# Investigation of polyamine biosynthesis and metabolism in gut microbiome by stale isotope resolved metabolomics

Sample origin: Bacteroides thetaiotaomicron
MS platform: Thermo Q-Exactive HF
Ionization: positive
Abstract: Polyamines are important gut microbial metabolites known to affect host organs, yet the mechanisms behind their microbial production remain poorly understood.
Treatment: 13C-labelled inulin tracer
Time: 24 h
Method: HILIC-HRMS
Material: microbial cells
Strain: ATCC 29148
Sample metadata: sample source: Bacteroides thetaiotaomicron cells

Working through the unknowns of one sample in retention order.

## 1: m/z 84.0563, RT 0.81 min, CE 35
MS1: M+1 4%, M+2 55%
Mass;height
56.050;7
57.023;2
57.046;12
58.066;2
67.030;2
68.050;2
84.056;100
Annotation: Likely formula C3H5N3 ([M+H]+, ion C3H6N3+). Confidence 0.81.
Annotated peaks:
  84.056: C3H6N3+ precursor
  67.030: C3H3N2+ (NH3 lost)
  57.046: C2H5N2+ (HCN lost)

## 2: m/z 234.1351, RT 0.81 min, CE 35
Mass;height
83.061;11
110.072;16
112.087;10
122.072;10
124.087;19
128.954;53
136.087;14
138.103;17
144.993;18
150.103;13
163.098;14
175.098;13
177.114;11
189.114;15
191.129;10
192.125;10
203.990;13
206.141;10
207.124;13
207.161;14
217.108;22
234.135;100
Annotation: Best ion formula, uncertain: C11H16N5O+. This spectrum alone may not be enough to confirm it. Confidence 0.83. The spectrum may be mixed.
Annotated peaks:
  234.135: C11H16N5O+ precursor
  217.108: C11H13N4O+ (NH3 lost)
  207.124: C10H15N4O+ (HCN lost)
  206.141: C10H16N5+ (CO lost)
  192.125: C9H14N5+ (C2H2O lost)
  191.129: C10H15N4+ (HNCO lost)
  189.114: C10H13N4+ (CH3NO lost)
  175.098: C9H11N4+ (C2H5NO lost)
  163.098: C8H11N4+ (C3H5NO lost)
  150.103: C8H12N3+ (C3H4N2O lost)
  138.103: C7H12N3+ (C4H4N2O lost)
  136.087: C7H10N3+ (C4H6N2O lost)
  124.087: C6H10N3+
  122.072: C6H8N3+
  112.087: C5H10N3+
  110.072: C5H8N3+
  83.061: C4H7N2+

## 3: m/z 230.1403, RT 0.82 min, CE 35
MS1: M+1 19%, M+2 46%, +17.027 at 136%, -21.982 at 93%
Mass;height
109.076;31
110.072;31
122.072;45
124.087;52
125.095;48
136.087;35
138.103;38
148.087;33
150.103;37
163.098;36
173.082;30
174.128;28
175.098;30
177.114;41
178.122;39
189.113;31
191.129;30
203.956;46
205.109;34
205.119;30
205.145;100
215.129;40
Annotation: Best ion formula, uncertain: C12H16N5+. This spectrum alone may not be enough to confirm it. Confidence 0.84.
Annotated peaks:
  191.129: C10H15N4+ (C2HN lost)
  178.122: C9H14N4+•
  175.098: C9H11N4+ (C3H5N lost)
  173.082: C9H9N4+ (C3H7N lost)
  163.098: C8H11N4+ (C4H5N lost)
  150.103: C8H12N3+ (C4H4N2 lost)
  148.087: C8H10N3+ (C4H6N2 lost)
  138.103: C7H12N3+ (C5H4N2 lost)
  136.087: C7H10N3+ (C5H6N2 lost)
  124.087: C6H10N3+
  122.072: C6H8N3+
  110.072: C5H8N3+
  109.076: C6H9N2+
